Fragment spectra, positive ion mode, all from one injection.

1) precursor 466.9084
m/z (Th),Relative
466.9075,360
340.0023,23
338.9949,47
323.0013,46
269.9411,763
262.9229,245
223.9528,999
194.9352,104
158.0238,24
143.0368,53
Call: Reads as inorganic or metal-containing ion. Estimated probability 0.65. tR 350 s.

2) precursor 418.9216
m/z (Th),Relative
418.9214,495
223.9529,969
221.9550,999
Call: Reads as inorganic or metal-containing ion. Estimated probability 0.80. tR 341 s.

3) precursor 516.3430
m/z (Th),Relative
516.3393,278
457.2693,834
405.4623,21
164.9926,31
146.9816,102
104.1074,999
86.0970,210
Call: Likely formula C25H52NO6P ([M+Na]+, ion C25H52NNaO6P+). Likely class: Glycerophospholipids. Estimated probability 0.98. tR 381 s.
Annotated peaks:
  516.3393: C25H52NNaO6P+ (precursor)
  457.2693: C22H43NaO6P+ (loss of C3H9N)
  146.9816: C2H5NaO4P+
  104.1074: C5H14NO+
  86.0970: C5H12N+

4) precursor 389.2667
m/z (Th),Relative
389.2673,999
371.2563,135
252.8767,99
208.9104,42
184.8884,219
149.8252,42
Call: Ion formula probably C22H38NaO4+. Another ion of the same compound would help confirm this. tR 344 s.

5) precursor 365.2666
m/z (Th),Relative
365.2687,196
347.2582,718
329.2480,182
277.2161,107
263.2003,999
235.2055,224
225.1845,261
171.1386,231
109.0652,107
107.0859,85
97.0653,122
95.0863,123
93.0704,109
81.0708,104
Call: Unassigned. tR 357 s.

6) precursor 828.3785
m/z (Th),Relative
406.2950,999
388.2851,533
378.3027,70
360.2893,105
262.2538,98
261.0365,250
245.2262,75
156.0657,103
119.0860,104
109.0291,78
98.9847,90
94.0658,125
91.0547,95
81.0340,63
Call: Unknown. tR 301 s.

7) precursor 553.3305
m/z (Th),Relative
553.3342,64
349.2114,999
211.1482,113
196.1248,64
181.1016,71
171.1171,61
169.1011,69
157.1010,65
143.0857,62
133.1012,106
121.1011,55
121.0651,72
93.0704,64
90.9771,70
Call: No confident match or formula. tR 505 s.

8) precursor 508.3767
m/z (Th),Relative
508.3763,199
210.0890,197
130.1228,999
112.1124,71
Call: Ion formula probably C26H55NO6P+. Estimated probability 0.81. tR 367 s.
Annotated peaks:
  508.3763: C26H55NO6P+ (precursor)
  210.0890: C7H17NO4P+
  130.1228: C7H16NO+
  112.1124: C7H14N+

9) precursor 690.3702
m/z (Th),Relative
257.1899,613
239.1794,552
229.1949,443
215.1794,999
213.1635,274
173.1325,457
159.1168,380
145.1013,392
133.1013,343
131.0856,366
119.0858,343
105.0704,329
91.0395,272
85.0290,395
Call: Ion formula probably C33H56NO14+. tR 293 s.
Annotated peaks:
  257.1899: C18H25O+
  239.1794: C18H23+
  229.1949: C17H25+
  215.1794: C16H23+
  213.1635: C16H21+
  173.1325: C13H17+
  159.1168: C12H15+
  145.1013: C11H13+
  133.1013: C10H13+
  131.0856: C10H11+
  119.0858: C9H11+
  105.0704: C8H9+
  91.0395: C3H7O3+
  85.0290: C4H5O2+

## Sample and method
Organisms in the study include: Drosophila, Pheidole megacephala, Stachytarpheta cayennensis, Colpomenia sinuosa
Mass spectrometer: Q Exactive
Run details: method: C18 reverse phase, positive mode, Q Exactive; extract: methanol-water (4:1); material: insect; latitude and longitude as deposited: 21.64 N, 158.07 W
Data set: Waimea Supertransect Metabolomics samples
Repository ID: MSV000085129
